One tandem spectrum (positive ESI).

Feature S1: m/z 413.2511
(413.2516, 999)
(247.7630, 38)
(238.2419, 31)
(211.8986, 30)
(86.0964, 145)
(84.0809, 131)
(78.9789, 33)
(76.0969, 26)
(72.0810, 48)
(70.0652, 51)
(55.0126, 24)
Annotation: Low-mass fragments fit 86.0964 C5H12N+, 84.0809 C5H10N+, 72.0810 C4H10N+, 70.0652 C4H8N+. Elutes at 175 s.

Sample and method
Organism or sample type: Mus musculus
Acquired on: Q Exactive
Latitude and longitude as deposited: 42.06 N, 87.67 W
Extract: methanol-water (1:1)
Treatment: MV
Time: necropsy
Sleep: ad libitum
Material: stool
Strain: C57BL/6N
Method: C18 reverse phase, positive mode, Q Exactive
Project: ONR Primary - Stool
